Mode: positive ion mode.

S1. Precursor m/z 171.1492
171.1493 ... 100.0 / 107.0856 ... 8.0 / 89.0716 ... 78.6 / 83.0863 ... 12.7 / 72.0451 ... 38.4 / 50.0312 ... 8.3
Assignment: Tentatively 3-Cyclohexyl-1,1-dimethylurea, CN(C)C(=O)NC1CCCCC1 (C9H18N2O, [M+H]+). It comes off at 0.2 min. Collision energy 30.
Ranked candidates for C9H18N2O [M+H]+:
  3-Cyclohexyl-1,1-dimethylurea, CN(C)C(=O)NC1CCCCC1: 54%
  not listed: 46%
Peak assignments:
  m/z 72.0451 C3H6NO+ loss of C6H13N
  m/z 83.0863 C6H11+ loss of C3H8N2O
  m/z 89.0716 C3H9N2O+ loss of C6H10
  m/z 107.0856 C8H11+ loss of CH8N2O
  m/z 171.1493 C9H19N2O+ (precursor)

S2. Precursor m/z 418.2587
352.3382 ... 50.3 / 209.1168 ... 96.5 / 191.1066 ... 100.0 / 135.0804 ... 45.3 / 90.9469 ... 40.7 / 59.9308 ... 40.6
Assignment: Ion formula C24H36NO5+; adduct and structure open. This scan alone may not settle the call. It comes off at 0.2 min. Collision energy 30.

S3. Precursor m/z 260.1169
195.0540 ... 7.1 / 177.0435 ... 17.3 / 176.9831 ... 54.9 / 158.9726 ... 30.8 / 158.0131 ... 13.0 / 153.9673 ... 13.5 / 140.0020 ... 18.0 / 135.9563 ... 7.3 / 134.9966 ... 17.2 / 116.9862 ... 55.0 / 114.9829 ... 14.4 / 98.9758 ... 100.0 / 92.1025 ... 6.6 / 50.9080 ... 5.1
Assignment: Probably not a sample metabolite as such: calcium adduct ion, CaC10H22NO4+. It comes off at 0.2 min. Collision energy 30.

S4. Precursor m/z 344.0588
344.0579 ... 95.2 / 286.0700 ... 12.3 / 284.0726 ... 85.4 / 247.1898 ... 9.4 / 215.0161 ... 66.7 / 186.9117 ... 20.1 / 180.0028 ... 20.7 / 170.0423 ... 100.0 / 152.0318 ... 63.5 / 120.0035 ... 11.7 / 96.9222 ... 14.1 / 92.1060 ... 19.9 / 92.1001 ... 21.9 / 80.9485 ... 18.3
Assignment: Tentative composition C11H15NNaO10+. This scan alone may not settle the call. It comes off at 0.4 min. Collision energy 30.
Peak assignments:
  m/z 152.0318 C5H7NNaO3+
  m/z 170.0423 C5H9NNaO4+
  m/z 180.0028 C6H5NaO5+•
  m/z 215.0161 C6H8NaO7+
  m/z 344.0579 C11H15NNaO10+ (precursor)

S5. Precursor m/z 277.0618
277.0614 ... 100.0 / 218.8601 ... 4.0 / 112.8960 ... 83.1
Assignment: Ion formula C8H18KN2O4S+; adduct and structure open. Another ion of the same compound would help confirm this. It comes off at 0.4 min. Collision energy 30.

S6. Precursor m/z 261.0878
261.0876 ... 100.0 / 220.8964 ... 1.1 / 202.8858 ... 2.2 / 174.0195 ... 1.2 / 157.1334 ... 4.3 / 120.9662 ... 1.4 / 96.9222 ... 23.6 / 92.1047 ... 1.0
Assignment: Tentative composition C8H18N2NaO4S+. It comes off at 0.4 min. Collision energy 30.

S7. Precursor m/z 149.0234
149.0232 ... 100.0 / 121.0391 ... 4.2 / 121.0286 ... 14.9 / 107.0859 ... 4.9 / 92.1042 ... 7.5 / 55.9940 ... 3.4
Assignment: Tentative composition C8H5O3+. It comes off at 0.4 min. Collision energy 30.

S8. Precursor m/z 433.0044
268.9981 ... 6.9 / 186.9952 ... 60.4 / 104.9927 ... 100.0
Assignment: Probably not a sample metabolite as such: salt cluster ion, C10H15O10Na6+. It comes off at 0.4 min. Collision energy 30.

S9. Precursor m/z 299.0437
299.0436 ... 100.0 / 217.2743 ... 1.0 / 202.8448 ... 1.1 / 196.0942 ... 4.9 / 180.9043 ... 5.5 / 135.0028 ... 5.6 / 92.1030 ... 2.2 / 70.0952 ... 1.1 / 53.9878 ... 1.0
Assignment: Tentative composition C8H17KN2NaO4S+. Another ion of the same compound would help confirm this. It comes off at 0.4 min. Collision energy 30.

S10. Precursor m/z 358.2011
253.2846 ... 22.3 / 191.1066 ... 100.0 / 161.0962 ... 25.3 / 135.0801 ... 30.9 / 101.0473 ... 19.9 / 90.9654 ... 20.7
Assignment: Likely Bisphenol A diglycidyl ether, CC(C)(c1ccc(OCC2CO2)cc1)c1ccc(OCC2CO2)cc1 (C21H24O4, [M+NH4]+). Class: Benzene and substituted derivatives. It comes off at 0.4 min. Collision energy 30.
Ranked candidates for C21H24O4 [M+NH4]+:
  Bisphenol A diglycidyl ether, CC(C)(c1ccc(OCC2CO2)cc1)c1ccc(OCC2CO2)cc1: 86%
  not listed: 14%
Peak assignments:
  m/z 135.0801 C9H11O+
  m/z 161.0962 C11H13O+
  m/z 191.1066 C12H15O2+ (*C(C)(C)c1ccc(OCC2CO2)cc1)

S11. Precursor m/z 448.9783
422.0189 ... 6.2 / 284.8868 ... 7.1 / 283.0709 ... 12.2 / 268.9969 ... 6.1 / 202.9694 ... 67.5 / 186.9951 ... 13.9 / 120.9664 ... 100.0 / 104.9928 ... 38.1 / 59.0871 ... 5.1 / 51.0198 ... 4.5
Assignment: Reads as inorganic or metal-containing ion. It comes off at 0.5 min. Collision energy 30.

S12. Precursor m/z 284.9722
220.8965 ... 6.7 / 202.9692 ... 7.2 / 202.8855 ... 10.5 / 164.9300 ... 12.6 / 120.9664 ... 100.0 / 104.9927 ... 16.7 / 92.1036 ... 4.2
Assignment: Reads as inorganic or metal-containing ion. It comes off at 0.5 min. Collision energy 30.

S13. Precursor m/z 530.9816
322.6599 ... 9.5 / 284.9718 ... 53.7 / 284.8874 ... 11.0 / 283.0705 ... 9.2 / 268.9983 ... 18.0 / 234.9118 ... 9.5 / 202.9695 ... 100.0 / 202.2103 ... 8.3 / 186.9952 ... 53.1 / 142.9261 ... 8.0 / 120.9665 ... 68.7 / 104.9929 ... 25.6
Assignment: Reads as inorganic or metal-containing ion. It comes off at 0.5 min. Collision energy 30.

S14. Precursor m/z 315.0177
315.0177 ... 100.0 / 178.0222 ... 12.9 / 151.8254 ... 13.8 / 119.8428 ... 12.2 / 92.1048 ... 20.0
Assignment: Reads as inorganic or metal-containing ion. This scan alone may not settle the call. It comes off at 0.5 min. Collision energy 30.

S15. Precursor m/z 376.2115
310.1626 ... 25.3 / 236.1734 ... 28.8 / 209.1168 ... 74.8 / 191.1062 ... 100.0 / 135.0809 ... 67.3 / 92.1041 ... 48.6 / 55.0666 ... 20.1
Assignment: Ion formula C21H30NO5+; adduct and structure open. Another ion of the same compound would help confirm this. It comes off at 0.5 min. Collision energy 30.

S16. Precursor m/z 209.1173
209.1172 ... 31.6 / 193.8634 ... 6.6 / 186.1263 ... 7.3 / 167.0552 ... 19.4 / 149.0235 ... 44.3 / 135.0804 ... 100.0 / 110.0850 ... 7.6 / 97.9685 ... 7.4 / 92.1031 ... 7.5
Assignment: C12H17O3+; most likely C12H16O3 as [M+H]+. No structure assigned. This scan alone may not settle the call. The spectrum may be mixed. It comes off at 0.5 min. Collision energy 30.
Peak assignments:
  m/z 135.0804 C9H11O+ loss of C3H6O2
  m/z 209.1172 C12H17O3+ (precursor)

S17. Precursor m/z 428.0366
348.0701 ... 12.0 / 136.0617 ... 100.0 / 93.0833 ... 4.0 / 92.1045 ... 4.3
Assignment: Tentatively Adenosine 5'-diphosphate, Nc1ncnc2c1ncn2C1OC(COP(=O)(O)OP(=O)(O)O)C(O)C1O (C10H15N5O10P2, [M+H]+). Class: Purine nucleotides. It comes off at 0.5 min. Collision energy 30.
Ranked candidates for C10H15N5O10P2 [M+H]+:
  Adenosine 5'-diphosphate, Nc1ncnc2c1ncn2C1OC(COP(=O)(O)OP(=O)(O)O)C(O)C1O: 50%
  Adenosine 3',5'-diphosphate, Nc1ncnc2c1ncn2C1OC(COP(=O)(O)O)C(OP(=O)(O)O)C1O: 5%
  Nc1ncnc2c1ncn2C1OC(COP(=O)(O)O)C(O)(P(=O)(O)O)C1O: 3%
  not listed: 42%
Peak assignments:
  m/z 348.0701 C10H15N5O7P+ loss of HPO3

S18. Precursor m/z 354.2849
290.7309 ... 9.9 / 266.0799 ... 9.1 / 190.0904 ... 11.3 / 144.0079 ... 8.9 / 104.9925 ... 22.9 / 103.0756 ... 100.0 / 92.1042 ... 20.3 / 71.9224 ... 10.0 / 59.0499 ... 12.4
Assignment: Tentative composition C17H40NO6+. This scan alone may not settle the call. It comes off at 0.5 min. Collision energy 30.
Peak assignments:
  m/z 59.0499 C3H7O+
  m/z 103.0756 C5H11O2+

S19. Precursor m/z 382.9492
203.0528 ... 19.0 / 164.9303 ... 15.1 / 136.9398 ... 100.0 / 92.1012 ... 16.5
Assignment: Reads as inorganic or metal-containing ion. It comes off at 0.5 min. Collision energy 30.

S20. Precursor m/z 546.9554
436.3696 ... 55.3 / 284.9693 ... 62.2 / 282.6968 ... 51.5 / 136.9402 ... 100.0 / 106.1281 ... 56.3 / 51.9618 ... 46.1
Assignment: Reads as inorganic or metal-containing ion. It comes off at 0.5 min. Collision energy 30.

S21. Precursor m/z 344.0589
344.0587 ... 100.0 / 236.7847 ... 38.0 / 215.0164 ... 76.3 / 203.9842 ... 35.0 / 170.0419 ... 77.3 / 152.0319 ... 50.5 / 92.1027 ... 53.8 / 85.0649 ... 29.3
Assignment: C11H15NNaO10+; most likely C11H15NO10 as [M+Na]+. No structure assigned. Class: Carboxylic acids and derivatives. It comes off at 0.5 min. Collision energy 30.
Ranked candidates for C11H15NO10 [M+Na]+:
  NC(CCC(=O)OC(CC(=O)O)(CC(=O)O)C(=O)O)C(=O)O: 9%
  NC(CCC(=O)O)C(=O)OC(CC(=O)O)(CC(=O)O)C(=O)O: 8%
  O=C(O)CCC(NC(=O)C(O)(CC(=O)O)CC(=O)O)C(=O)O: 8%
  O=C(O)CCC(NC(=O)CC(O)(CC(=O)O)C(=O)O)C(=O)O: 7%
  NC(CCC(=O)O)C(=O)OC(=O)CC(O)(CC(=O)O)C(=O)O: 4%
  not listed: 64%
Peak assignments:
  m/z 85.0649 C5H9O+
  m/z 152.0319 C5H7NNaO3+
  m/z 215.0164 C6H8NaO7+
  m/z 344.0587 C11H15NNaO10+ (precursor)

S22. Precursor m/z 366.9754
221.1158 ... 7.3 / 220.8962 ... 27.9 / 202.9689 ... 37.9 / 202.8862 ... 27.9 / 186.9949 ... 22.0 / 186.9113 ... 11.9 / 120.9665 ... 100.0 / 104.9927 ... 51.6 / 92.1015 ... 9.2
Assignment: Probably not a sample metabolite as such: salt cluster ion, C6H12O10PNa4+. It comes off at 0.5 min. Collision energy 30.

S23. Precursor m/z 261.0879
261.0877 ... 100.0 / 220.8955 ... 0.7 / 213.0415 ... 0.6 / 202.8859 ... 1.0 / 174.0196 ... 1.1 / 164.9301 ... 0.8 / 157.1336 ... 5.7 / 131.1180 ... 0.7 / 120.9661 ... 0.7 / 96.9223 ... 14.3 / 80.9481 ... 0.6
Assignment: Tentative composition C8H18N2NaO4S+. It comes off at 0.5 min. Collision energy 30.

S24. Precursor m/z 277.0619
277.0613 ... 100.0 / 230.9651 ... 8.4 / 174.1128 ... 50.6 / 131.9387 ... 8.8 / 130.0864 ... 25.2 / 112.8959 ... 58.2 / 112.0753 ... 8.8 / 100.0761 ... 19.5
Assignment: Ion formula C8H18KN2O4S+; adduct and structure open. Class: Diazinanes. Another ion of the same compound would help confirm this. It comes off at 0.5 min. Collision energy 30.
Peak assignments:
  m/z 100.0761 C5H10NO+
  m/z 112.0753 C6H10NO+
  m/z 130.0864 C6H12NO2+
  m/z 174.1128 C8H16NO3+
  m/z 277.0613 C8H18KN2O4S+ (precursor)

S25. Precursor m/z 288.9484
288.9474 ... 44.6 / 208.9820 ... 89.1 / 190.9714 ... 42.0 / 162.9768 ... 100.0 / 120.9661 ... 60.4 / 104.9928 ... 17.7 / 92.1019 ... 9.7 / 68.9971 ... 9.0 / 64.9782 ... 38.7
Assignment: Tentatively 2,3-Bisphosphoglyceric acid, O=C(O)C(COP(=O)(O)O)OP(=O)(O)O (C3H8O10P2, [M+Na]+). It comes off at 0.6 min. Collision energy 30.
Ranked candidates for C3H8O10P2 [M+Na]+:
  2,3-Bisphosphoglyceric acid, O=C(O)C(COP(=O)(O)O)OP(=O)(O)O: 59%
  1,3-Bisphosphoglyceric acid, O=C(OP(=O)(O)O)C(O)COP(=O)(O)O: 24%
  O=C(O)C(O)COP(=O)(O)OP(=O)(O)O: 4%
  phosphono 3-hydroxy-2-phosphonooxypropanoate, O=C(OP(=O)(O)O)C(CO)OP(=O)(O)O: 4%
  not listed: 9%
Peak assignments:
  m/z 68.9971 C3HO2+
  m/z 162.9768 C2H5NaO5P+
  m/z 190.9714 C3H5NaO6P+ loss of H3PO4
  m/z 208.9820 C3H7NaO7P+ loss of HPO3
  m/z 288.9474 C3H8NaO10P2+ (precursor)

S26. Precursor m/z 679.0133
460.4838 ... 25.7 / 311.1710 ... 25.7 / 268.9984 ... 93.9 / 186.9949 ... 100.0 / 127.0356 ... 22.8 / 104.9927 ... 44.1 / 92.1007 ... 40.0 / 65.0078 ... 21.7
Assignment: Probably not a sample metabolite as such: salt cluster ion, C16H24O16Na9+. It comes off at 0.6 min. Collision energy 30.

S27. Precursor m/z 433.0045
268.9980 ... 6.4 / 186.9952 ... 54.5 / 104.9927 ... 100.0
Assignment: Probably not a sample metabolite as such: salt cluster ion, C10H15O10Na6+. It comes off at 0.6 min. Collision energy 30.

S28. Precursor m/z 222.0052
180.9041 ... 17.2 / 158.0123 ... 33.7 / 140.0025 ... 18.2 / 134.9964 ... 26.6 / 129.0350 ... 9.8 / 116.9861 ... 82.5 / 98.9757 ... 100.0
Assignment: Probably not a sample metabolite as such: calcium adduct ion, CaC5H10O7+. The spectrum may be mixed. It comes off at 0.6 min. Collision energy 30.

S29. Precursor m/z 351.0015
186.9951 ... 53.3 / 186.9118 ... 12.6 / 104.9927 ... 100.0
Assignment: Probably not a sample metabolite as such: salt cluster ion, C8H12O8Na5+. It comes off at 0.6 min. Collision energy 30.

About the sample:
Species: Homo sapiens
Instrument: Thermo Q Exactive Orbitrap
Study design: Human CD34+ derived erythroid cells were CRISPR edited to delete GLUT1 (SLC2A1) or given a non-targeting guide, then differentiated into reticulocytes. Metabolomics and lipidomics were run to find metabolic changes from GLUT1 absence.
Method: lipidomics, positive mode
Material: cultured CD34+-derived reticulocytes
Extract: MeOH:MeCN:H2O (5:3:2)
Study: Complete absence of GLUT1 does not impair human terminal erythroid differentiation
